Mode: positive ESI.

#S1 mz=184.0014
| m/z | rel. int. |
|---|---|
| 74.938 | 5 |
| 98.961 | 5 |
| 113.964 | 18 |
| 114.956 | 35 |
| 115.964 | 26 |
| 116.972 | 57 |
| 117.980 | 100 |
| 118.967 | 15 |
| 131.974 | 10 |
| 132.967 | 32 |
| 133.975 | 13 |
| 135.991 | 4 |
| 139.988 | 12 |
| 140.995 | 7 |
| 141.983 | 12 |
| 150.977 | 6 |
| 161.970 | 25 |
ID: Reads as inorganic or metal-containing ion. tR 570 s.

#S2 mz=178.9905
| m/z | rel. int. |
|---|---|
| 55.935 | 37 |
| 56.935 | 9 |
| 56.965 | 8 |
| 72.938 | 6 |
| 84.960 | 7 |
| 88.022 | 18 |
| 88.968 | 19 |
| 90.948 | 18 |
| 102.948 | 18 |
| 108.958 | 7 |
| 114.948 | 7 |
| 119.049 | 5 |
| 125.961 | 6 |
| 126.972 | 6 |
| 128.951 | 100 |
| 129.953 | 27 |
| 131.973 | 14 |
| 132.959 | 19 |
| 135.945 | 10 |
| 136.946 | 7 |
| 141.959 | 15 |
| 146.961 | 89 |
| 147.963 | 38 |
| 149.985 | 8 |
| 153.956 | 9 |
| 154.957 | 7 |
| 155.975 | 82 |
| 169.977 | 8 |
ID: Reads as inorganic or metal-containing ion. tR 805 s.

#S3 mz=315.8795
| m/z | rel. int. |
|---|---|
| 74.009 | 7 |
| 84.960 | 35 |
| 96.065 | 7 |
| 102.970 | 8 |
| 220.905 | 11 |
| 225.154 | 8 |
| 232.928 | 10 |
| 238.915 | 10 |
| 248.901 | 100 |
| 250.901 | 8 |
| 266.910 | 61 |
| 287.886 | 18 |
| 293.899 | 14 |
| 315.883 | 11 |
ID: Reads as inorganic or metal-containing ion. tR 791 s.

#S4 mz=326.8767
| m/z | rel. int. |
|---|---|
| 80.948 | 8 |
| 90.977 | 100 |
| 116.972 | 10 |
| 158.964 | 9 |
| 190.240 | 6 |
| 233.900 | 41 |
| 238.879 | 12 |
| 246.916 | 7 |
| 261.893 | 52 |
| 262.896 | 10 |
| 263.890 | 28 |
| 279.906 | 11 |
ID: Reads as inorganic or metal-containing ion. tR 607 s.

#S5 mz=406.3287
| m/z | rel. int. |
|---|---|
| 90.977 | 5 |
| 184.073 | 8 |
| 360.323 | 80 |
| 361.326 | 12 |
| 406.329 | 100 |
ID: Tentative composition C23H45NNaO3+. A better scan would help confirm this. tR 586 s.
Candidates for C23H45NO3 [M+Na]+, with the chance of each: Serinolamide A, CCCCCCCCCCCCCC=CCCC(=O)N(C)C(CO)COC, p=0.19; not listed, p=0.81
Assigned peaks: 360.323 C22H43NNaO+ loss of CH2O2; 406.329 C23H45NNaO3+ precursor

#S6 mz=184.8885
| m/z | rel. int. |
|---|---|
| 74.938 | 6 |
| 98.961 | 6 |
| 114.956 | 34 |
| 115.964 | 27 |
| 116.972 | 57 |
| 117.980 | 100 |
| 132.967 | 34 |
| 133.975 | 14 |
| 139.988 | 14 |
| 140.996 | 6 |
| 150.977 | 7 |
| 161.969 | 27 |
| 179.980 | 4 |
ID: Reads as inorganic or metal-containing ion. tR 555 s.

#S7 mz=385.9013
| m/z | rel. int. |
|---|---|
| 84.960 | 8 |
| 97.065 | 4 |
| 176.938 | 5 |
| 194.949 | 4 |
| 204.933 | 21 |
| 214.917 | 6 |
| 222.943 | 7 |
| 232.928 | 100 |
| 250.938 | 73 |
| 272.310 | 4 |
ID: Reads as inorganic or metal-containing ion. tR 781 s.

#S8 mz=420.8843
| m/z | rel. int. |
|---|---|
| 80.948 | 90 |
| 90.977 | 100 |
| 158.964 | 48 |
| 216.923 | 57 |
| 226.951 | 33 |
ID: Reads as inorganic or metal-containing ion. tR 767 s.

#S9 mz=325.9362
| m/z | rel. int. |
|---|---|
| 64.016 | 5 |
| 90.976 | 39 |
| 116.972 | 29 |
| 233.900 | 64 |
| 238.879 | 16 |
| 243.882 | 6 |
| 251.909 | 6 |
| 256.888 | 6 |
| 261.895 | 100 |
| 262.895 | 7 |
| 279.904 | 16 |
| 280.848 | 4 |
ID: Reads as inorganic or metal-containing ion. tR 592 s.

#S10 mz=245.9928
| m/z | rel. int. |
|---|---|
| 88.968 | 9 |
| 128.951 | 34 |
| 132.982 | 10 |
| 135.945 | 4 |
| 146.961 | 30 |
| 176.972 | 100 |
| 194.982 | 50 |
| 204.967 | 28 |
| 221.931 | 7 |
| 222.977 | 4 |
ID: Reads as inorganic or metal-containing ion. tR 787 s.

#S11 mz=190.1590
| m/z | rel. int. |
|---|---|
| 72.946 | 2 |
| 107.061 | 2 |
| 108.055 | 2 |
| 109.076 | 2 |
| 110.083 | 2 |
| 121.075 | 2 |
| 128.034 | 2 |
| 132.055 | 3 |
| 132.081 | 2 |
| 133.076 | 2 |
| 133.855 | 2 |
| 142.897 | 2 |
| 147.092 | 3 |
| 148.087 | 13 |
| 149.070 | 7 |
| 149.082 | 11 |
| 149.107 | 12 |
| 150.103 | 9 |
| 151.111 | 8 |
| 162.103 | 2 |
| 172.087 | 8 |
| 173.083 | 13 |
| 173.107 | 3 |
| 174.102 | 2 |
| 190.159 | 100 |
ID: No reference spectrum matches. Formula: undetermined. tR 766 s.

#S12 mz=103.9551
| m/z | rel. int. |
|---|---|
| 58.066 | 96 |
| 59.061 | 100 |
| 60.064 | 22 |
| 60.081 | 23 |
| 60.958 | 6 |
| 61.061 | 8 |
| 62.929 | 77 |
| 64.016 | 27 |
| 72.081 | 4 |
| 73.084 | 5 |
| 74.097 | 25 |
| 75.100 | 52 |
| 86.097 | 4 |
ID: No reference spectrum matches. Formula: undetermined. tR 770 s.

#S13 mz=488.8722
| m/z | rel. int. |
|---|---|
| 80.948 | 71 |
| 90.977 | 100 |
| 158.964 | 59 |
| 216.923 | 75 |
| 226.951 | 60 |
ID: Reads as inorganic or metal-containing ion. tR 768 s.

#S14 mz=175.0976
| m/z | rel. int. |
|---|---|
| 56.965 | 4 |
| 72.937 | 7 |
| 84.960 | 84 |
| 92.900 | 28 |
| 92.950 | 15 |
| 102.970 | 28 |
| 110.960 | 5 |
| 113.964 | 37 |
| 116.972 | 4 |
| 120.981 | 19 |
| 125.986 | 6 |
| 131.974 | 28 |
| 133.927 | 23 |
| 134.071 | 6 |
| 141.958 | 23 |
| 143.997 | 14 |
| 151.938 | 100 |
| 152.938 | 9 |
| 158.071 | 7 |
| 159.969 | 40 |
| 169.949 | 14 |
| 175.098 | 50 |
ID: Reads as inorganic or metal-containing ion. tR 776 s.

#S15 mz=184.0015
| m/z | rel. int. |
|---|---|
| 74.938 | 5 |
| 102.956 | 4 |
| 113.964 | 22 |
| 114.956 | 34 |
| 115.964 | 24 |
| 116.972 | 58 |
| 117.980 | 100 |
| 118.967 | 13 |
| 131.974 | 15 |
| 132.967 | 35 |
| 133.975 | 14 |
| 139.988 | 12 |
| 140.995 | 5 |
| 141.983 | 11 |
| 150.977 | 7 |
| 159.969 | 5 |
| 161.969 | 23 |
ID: Reads as inorganic or metal-containing ion. tR 539 s.

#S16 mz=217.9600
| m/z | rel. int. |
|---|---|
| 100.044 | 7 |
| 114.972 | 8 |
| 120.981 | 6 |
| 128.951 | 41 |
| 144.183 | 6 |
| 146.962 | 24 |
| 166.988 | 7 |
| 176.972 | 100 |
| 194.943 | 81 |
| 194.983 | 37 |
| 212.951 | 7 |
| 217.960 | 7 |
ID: Reads as inorganic or metal-containing ion. tR 853 s.

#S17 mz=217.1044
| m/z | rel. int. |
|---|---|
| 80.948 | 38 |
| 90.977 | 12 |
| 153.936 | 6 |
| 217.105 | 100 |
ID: Reads as inorganic or metal-containing ion. tR 632 s.

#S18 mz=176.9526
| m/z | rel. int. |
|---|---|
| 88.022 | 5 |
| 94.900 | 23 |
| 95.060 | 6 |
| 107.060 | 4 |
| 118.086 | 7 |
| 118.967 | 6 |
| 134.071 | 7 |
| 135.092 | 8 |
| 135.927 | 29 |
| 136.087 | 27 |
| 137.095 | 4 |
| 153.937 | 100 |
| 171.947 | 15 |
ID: Reads as inorganic or metal-containing ion. A better scan would help confirm this. tR 589 s.

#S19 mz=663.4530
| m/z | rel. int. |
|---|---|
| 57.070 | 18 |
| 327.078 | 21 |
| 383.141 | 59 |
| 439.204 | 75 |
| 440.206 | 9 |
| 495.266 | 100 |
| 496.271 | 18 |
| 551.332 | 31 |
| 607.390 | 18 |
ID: [M+H]+ of C42H63O4P, probably Tris(2,4-di-tert-butylphenyl)phosphate, CC(C)(C)c1ccc(OP(=O)(Oc2ccc(C(C)(C)C)cc2C(C)(C)C)Oc2ccc(C(C)(C)C)cc2C(C)(C)C)c(C(C)(C)C)c1. Class: Organic phosphoric acids and derivatives. tR 718 s.
Candidates for C42H63O4P [M+H]+, with the chance of each: Tris(2,4-di-tert-butylphenyl)phosphate, CC(C)(C)c1ccc(OP(=O)(Oc2ccc(C(C)(C)C)cc2C(C)(C)C)Oc2ccc(C(C)(C)C)cc2C(C)(C)C)c(C(C)(C)C)c1, p=0.81; not listed, p=0.19
Assigned peaks: 57.070 C4H9+ from *C(C)(C)C; 327.078 C18H16O4P+; 383.141 C22H24O4P+; 439.204 C26H32O4P+; 495.266 C30H40O4P+; 607.390 C38H56O4P+ loss of C4H8

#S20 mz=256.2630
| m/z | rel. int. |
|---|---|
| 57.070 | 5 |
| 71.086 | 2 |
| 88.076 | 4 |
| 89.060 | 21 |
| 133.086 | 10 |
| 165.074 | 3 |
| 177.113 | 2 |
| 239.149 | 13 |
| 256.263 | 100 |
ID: The ion is C16H34NO+. tR 542 s.

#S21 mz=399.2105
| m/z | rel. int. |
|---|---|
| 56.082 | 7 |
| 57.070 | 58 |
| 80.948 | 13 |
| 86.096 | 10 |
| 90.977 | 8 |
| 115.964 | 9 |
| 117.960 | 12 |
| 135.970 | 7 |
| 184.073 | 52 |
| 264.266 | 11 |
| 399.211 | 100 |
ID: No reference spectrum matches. Formula: undetermined. tR 570 s.

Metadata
Acquired on: Q Exactive
Study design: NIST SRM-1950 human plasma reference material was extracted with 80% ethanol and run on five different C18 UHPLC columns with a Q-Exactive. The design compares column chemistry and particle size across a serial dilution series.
Run type: blank
Method: Luna 1.6 um C18 Polar
Study: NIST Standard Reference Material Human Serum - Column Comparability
